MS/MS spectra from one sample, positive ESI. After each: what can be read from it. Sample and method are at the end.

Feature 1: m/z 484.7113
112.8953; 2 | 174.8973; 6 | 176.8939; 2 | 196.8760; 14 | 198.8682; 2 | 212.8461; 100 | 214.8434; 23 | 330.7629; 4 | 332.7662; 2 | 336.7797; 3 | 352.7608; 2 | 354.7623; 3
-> Reads as inorganic or metal-containing ion. Confidence 0.80. Retention 14 s.

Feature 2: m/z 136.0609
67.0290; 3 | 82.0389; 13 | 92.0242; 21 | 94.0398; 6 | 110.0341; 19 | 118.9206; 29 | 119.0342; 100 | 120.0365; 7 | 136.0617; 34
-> Ion formula probably C4H10NO4+. Confidence 0.87. Retention 16 s.
Assigned peaks: m/z 119.0342 C4H7O4+ loss of NH3

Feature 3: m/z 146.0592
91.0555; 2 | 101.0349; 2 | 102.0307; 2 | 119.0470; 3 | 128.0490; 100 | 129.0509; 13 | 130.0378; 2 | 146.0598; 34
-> Ion formula C9H8NO+; adduct and structure open. A better scan would help confirm this. Confidence 0.90. Retention 179 s.
Assigned peaks: m/z 128.0490 C9H6N+ loss of H2O; m/z 146.0598 C9H8NO+ precursor

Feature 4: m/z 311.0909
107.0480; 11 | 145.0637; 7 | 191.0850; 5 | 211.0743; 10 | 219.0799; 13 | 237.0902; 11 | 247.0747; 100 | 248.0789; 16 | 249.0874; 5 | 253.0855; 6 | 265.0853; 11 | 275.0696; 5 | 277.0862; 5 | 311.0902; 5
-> Ion C18H15O5+, likely [M+H]+ of C18H14O5; structure open. Confidence 0.88. Retention 209 s.
Assigned peaks: m/z 107.0480 C7H7O+; m/z 145.0637 C10H9O+; m/z 191.0850 C15H11+; m/z 211.0743 C14H11O2+; m/z 219.0799 C16H11O+ loss of C2H4O4; m/z 237.0902 C16H13O2+ loss of C2H2O3; m/z 247.0747 C17H11O2+ loss of CH2O2 + H2O; m/z 249.0874 C17H13O2+ loss of CH2O3; m/z 253.0855 C16H13O3+ loss of C2H2O2; m/z 265.0853 C17H13O3+ loss of CH2O2; m/z 275.0696 C18H11O3+ loss of 2 H2O; m/z 311.0902 C18H15O5+ precursor

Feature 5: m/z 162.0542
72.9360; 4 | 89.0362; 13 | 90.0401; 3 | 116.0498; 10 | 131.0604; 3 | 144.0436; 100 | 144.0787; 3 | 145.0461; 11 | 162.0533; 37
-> Ion C9H8NO2+, likely [M+H]+ of C9H7NO2; structure open. A better scan would help confirm this. Confidence 0.73. Retention 78 s.
Assigned peaks: m/z 116.0498 C8H6N+ loss of CH2O2; m/z 144.0436 C9H6NO+ loss of H2O; m/z 162.0533 C9H8NO2+ precursor

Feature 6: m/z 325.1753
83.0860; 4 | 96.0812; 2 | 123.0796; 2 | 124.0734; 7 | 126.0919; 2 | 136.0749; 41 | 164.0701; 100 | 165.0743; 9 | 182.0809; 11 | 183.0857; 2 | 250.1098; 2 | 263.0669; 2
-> Ion formula probably C16H25N2O5+. A better scan would help confirm this. Confidence 0.86. Retention 194 s.
Assigned peaks: m/z 83.0860 C6H11+; m/z 136.0749 C8H10NO+; m/z 164.0701 C9H10NO2+; m/z 182.0809 C9H12NO3+

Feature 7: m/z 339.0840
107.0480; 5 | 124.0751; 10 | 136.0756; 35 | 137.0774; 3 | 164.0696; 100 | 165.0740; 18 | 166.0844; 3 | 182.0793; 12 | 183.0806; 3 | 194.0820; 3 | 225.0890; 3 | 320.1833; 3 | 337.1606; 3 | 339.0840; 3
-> Ion formula C17H16NaO6+; adduct and structure open. Another ion of the same compound would help confirm this. Much of the strong signal is not assigned to this ion. Retention 212 s.

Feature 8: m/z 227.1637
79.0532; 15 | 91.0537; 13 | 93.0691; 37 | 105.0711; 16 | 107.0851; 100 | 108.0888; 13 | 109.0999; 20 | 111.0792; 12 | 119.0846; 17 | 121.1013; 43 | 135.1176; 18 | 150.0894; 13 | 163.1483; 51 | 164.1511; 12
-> Ion C13H23O3+, likely [M+H]+ of C13H22O3; structure open. Confidence 0.77. Retention 196 s.
Assigned peaks: m/z 79.0532 C6H7+; m/z 91.0537 C7H7+; m/z 93.0691 C7H9+; m/z 107.0851 C8H11+; m/z 109.0999 C8H13+; m/z 111.0792 C7H11O+; m/z 119.0846 C9H11+; m/z 121.1013 C9H13+; m/z 163.1483 C12H19+ loss of CH2O2 + H2O

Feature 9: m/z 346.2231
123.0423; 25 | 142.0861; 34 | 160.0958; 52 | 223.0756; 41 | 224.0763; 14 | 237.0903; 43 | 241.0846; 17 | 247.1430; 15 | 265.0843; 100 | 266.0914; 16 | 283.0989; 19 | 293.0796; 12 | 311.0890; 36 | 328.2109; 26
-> Ion formula probably C17H32NO6+. A better scan would help confirm this. Much of the strong signal is not assigned to this ion. Retention 189 s.

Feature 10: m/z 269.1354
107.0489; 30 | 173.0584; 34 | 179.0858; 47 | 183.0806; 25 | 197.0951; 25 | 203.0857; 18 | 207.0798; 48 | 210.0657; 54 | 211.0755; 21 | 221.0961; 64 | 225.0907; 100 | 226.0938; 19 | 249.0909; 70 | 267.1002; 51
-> Likely calcium adduct ion: CaC12H25N2S+. Confidence 0.64. Retention 221 s.

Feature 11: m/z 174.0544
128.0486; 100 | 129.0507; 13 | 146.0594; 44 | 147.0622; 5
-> Tentatively 2-quinolinecarboxylic acid, O=C(O)c1ccc2ccccc2n1 (C10H7NO2, [M+H]+). Confidence 0.64. Retention 84 s.
Assigned peaks: m/z 128.0486 C9H6N+ loss of CH2O2; m/z 146.0594 C9H8NO+ loss of CO
Structure candidates for C10H7NO2 [M+H]+, most likely first: 64% 2-quinolinecarboxylic acid, O=C(O)c1ccc2ccccc2n1; 36% none of these

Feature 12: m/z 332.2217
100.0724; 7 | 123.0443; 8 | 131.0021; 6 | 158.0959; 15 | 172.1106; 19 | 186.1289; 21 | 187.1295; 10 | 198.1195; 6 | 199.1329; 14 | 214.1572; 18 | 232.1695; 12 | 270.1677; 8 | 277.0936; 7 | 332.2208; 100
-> Ion formula probably C20H30NO3+. Retention 173 s.

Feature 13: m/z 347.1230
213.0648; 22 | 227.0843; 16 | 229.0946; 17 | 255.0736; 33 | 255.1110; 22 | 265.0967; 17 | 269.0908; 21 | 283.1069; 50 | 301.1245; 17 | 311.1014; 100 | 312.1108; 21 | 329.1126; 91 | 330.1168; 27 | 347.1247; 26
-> Ion C17H19N2O6+, likely [M+H]+ of C17H18N2O6; structure open. Confidence 0.84. Retention 206 s.
Assigned peaks: m/z 213.0648 C12H9N2O2+; m/z 229.0946 C13H13N2O2+; m/z 255.0736 C14H11N2O3+ loss of C3H8O3; m/z 255.1110 C15H15N2O2+ loss of C2H4O4; m/z 265.0967 C16H13N2O2+ loss of CH6O4; m/z 269.0908 C15H13N2O3+ loss of C2H6O3; m/z 283.1069 C16H15N2O3+ loss of CH2O2 + H2O; m/z 311.1014 C17H15N2O4+ loss of 2 H2O; m/z 329.1126 C17H17N2O5+ loss of H2O; m/z 347.1247 C17H19N2O6+ precursor
Structure candidates for C17H18N2O6 [M+H]+, most likely first: 20% O=Cc1cc(CCC(=O)O)c(Cc2[nH]c(C=O)cc2CCC(=O)O)[nH]1; 80% none of these

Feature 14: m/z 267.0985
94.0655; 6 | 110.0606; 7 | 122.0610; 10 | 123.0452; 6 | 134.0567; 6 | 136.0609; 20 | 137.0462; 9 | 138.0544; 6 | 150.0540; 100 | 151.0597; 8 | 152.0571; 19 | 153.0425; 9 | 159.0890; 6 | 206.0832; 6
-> Ion formula probably C12H15N2O5+. Confidence 0.58. Retention 26 s.
Assigned peaks: m/z 94.0655 C6H8N+; m/z 138.0544 C7H8NO2+; m/z 150.0540 C8H8NO2+

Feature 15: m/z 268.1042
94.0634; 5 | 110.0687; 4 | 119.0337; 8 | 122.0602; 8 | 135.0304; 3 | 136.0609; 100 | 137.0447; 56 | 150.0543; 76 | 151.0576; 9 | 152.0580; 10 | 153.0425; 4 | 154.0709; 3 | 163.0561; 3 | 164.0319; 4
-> Tentatively Adenosine, Nc1ncnc2c1ncn2C1OC(CO)C(O)C1O (C10H13N5O4, [M+H]+). Class: Purine nucleosides. Confidence 0.63. Retention 23 s.
Assigned peaks: m/z 94.0634 C6H8N+; m/z 122.0602 C7H8NO+; m/z 136.0609 C5H6N5+; m/z 137.0447 C5H5N4O+; m/z 150.0543 C8H8NO2+
Structure candidates for C10H13N5O4 [M+H]+, most likely first: 63% Adenosine, Nc1ncnc2c1ncn2C1OC(CO)C(O)C1O; 3% 2'-Deoxyguanosine, N=c1nc(O)c2ncn(C3CC(O)C(CO)O3)c2[nH]1; 34% none of these

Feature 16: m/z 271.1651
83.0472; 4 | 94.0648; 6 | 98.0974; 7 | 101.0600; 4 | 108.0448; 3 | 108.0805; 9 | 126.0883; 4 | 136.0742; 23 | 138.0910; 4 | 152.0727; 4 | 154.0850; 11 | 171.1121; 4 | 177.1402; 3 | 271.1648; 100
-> Ion C13H23N2O4+, likely [M+H]+ of C13H22N2O4; structure open. Confidence 0.75. Retention 153 s.
Assigned peaks: m/z 94.0648 C6H8N+; m/z 101.0600 C5H9O2+; m/z 108.0448 C6H6NO+; m/z 108.0805 C7H10N+; m/z 136.0742 C8H10NO+; m/z 138.0910 C8H12NO+; m/z 154.0850 C8H12NO2+; m/z 171.1121 C8H15N2O2+; m/z 271.1648 C13H23N2O4+ precursor
Structure candidates for C13H22N2O4 [M+H]+, most likely first: 10% O=C(O)CCCCN=CCC=NCCCCC(=O)O (in silico); 90% none of these

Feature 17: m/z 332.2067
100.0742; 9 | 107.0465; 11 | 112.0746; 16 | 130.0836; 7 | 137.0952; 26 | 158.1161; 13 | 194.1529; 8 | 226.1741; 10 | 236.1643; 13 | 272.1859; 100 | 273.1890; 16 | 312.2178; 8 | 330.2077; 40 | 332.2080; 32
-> Ion formula probably C16H30NO6+. A better scan would help confirm this. Confidence 0.77. Retention 185 s.
Assigned peaks: m/z 100.0742 C5H10NO+; m/z 112.0746 C6H10NO+; m/z 137.0952 C9H13O+; m/z 158.1161 C8H16NO2+; m/z 194.1529 C12H20NO+; m/z 236.1643 C14H22NO2+ loss of C2H8O4; m/z 272.1859 C14H26NO4+ loss of C2H4O2; m/z 332.2080 C16H30NO6+ precursor

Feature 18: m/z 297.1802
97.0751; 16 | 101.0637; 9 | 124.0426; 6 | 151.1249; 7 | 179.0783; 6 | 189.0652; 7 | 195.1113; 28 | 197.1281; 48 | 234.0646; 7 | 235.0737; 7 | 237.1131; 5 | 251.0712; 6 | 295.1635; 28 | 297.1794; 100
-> Ion formula C15H25N2O4+; adduct and structure open. A better scan would help confirm this. Retention 154 s.

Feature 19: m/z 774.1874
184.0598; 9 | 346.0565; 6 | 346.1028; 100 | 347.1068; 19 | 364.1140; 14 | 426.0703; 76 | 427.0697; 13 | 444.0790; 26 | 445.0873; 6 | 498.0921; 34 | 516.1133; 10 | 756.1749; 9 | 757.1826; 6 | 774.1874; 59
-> Tentatively CC(OP(=O)(O)OCC(O)C(O)C(O)Cn1c2cc(=O)ccc-2cc2c(O)nc(O)nc21)C(=O)NC(CCC(=O)NC(CCC(=O)O)C(=O)O)C(=O)O (C29H36N5O18P, [M+H]+). Class: Carboxylic acids and derivatives. Confidence 0.56. Retention 164 s.
Assigned peaks: m/z 756.1749 C29H35N5O17P+ loss of H2O; m/z 774.1874 C29H37N5O18P+ precursor
Structure candidates for C29H36N5O18P [M+H]+, most likely first: 56% CC(OP(=O)(O)OCC(O)C(O)C(O)Cn1c2cc(=O)ccc-2cc2c(O)nc(O)nc21)C(=O)NC(CCC(=O)NC(CCC(=O)O)C(=O)O)C(=O)O; 44% none of these

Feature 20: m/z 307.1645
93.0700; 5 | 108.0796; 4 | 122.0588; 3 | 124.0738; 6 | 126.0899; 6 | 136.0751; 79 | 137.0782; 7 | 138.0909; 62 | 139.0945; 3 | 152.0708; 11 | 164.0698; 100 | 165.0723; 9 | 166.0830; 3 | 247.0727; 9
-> Ion formula probably C16H23N2O4+. A better scan would help confirm this. Confidence 0.74. Retention 208 s.
Assigned peaks: m/z 93.0700 C7H9+; m/z 124.0738 C7H10NO+; m/z 126.0899 C7H12NO+; m/z 136.0751 C8H10NO+; m/z 138.0909 C8H12NO+; m/z 152.0708 C8H10NO2+; m/z 164.0698 C9H10NO2+

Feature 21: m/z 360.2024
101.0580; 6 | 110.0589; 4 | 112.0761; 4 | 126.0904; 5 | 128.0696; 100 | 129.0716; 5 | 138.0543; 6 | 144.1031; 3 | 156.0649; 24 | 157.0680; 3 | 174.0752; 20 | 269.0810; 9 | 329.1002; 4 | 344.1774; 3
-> Ion C17H30NO7+, likely [M+H]+ of C17H29NO7; structure open. A better scan would help confirm this. Confidence 0.84. Retention 186 s.
Assigned peaks: m/z 101.0580 C5H9O2+; m/z 126.0904 C7H12NO+; m/z 128.0696 C6H10NO2+; m/z 138.0543 C7H8NO2+; m/z 156.0649 C7H10NO3+; m/z 174.0752 C7H12NO4+

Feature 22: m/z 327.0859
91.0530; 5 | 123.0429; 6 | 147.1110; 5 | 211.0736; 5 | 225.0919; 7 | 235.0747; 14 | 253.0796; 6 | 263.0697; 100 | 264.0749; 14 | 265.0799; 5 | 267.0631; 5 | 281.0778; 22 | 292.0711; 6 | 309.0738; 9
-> Ion C18H15O6+, likely [M+H]+ of C18H14O6; structure open. Confidence 0.81. Retention 178 s.
Assigned peaks: m/z 91.0530 C7H7+; m/z 123.0429 C7H7O2+; m/z 211.0736 C14H11O2+; m/z 235.0747 C16H11O2+ loss of C2H4O4; m/z 263.0697 C17H11O3+ loss of CH2O2 + H2O; m/z 267.0631 C16H11O4+ loss of C2H4O2; m/z 281.0778 C17H13O4+ loss of CH2O2; m/z 309.0738 C18H13O5+ loss of H2O

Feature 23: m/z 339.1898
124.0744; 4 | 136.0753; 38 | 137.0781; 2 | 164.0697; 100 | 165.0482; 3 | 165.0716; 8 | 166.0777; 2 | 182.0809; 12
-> Tentative formulas, best first: C17H27N2O5+ 0.09. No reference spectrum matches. Retention 221 s.

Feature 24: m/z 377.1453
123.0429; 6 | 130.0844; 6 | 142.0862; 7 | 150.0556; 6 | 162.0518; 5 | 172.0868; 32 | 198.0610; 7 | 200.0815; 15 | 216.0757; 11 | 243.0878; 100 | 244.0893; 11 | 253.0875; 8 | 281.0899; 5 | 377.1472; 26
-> Likely Riboflavin, Cc1cc2nc3c(=O)[nH]c(=O)nc-3n(CC(O)C(O)C(O)CO)c2cc1C (C17H20N4O6, [M+H]+). Class: Pteridines and derivatives. Confidence 0.90. Retention 173 s.
Assigned peaks: m/z 123.0429 C7H7O2+; m/z 142.0862 C7H12NO2+; m/z 200.0815 C11H10N3O+; m/z 216.0757 C11H10N3O2+; m/z 281.0899 C16H13N2O3+ loss of CH8N2O3; m/z 377.1472 C17H21N4O6+ precursor
Structure candidates for C17H20N4O6 [M+H]+, most likely first: 90% Riboflavin, Cc1cc2nc3c(=O)[nH]c(=O)nc-3n(CC(O)C(O)C(O)CO)c2cc1C; 10% none of these

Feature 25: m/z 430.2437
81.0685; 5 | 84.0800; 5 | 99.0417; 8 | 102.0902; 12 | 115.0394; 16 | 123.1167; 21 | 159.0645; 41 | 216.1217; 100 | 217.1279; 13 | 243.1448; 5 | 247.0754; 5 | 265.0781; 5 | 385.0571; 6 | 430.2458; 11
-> Likely COC(=O)CCC(=O)OCCN1C(C)(C)CC(OC(=O)CCC(=O)OC)CC1(C)C (C21H35NO8, [M+H]+). Confidence 0.75. Retention 209 s.
Assigned peaks: m/z 81.0685 C6H9+; m/z 84.0800 C5H10N+ tetrahydropyridinium (piperidine type); m/z 102.0902 C5H12NO+; m/z 115.0394 C5H7O3+ (*C(=O)CCC(=O)OC); m/z 123.1167 C9H15+; m/z 159.0645 C7H11O4+ (*CCOC(=O)CCC(=O)OC); m/z 216.1217 C10H18NO4+
Structure candidates for C21H35NO8 [M+H]+, most likely first: 75% COC(=O)CCC(=O)OCCN1C(C)(C)CC(OC(=O)CCC(=O)OC)CC1(C)C; 25% none of these

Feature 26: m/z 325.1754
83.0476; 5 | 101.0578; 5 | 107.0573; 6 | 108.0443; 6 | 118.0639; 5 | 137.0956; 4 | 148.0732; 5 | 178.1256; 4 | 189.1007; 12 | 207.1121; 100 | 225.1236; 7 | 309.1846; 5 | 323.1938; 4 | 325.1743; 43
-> Tentative formulas, best first: C16H25N2O5+ 0.52. The first would be C16H24N2O5 as [M+H]+. If C16H25N2O5+: peaks explained: 225.1236 C11H17N2O3+, 207.1121 C11H15N2O2+, 189.1007 C11H13N2O+, 137.0956 C9H13O+, 118.0639 C8H8N+, 108.0443 C6H6NO+, 101.0578 C5H9O2+, 83.0476 C5H7O+. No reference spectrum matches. Retention 147 s.

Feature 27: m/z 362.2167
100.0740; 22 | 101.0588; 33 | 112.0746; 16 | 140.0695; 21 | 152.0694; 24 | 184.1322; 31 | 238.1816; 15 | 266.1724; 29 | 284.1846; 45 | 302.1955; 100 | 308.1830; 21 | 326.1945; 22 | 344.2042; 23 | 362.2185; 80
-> Precursor loses H2O to 344.2042, 2 H2O to 326.1945, 3 H2O to 308.1830. Tentative formulas, best first: C17H32NO7+ 0.87. The first would be C17H31NO7 as [M+H]+. If C17H32NO7+: assigned ions: 344.2042 C17H30NO6+, 326.1945 C17H28NO5+, 308.1830 C17H26NO4+, 302.1955 C15H28NO5+, 284.1846 C15H26NO4+, 266.1724 C15H24NO3+, 184.1322 C10H18NO2+, 152.0694 C8H10NO2+, 140.0695 C7H10NO2+, 112.0746 C6H10NO+, 101.0588 C5H9O2+, 100.0740 C5H10NO+. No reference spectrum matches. Retention 181 s.

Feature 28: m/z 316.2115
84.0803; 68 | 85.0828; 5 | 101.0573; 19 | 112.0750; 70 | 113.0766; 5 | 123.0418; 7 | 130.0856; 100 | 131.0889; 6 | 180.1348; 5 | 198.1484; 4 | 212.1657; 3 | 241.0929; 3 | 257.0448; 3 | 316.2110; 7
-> Ion C16H30NO5+, likely [M+H]+ of C16H29NO5; structure open. Confidence 0.70. Retention 191 s.
Assigned peaks: m/z 84.0803 C5H10N+; m/z 112.0750 C6H10NO+; m/z 130.0856 C6H12NO2+; m/z 316.2110 C16H30NO5+ precursor

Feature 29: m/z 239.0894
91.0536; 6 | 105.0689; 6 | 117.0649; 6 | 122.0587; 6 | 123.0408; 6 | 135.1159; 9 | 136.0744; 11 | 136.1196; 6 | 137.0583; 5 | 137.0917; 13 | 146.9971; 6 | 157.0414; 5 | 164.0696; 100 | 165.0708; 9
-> Small ions: 135.1159 C10H15+, 105.0689 C8H9+, 91.0536 C7H7+. No formula scored well. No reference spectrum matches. Retention 175 s.

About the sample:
Organism or sample type: Ceratotherium simum simum
Instrument: maXis
Preparation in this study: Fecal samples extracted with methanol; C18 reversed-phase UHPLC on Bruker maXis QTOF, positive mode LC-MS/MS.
Sample metadata: material: feces; method: C18 UHPLC, Bruker maXis QTOF, positive mode; extract: methanol
Project: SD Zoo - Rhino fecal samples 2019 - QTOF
Keywords: rhino, transition, fecal metabolome
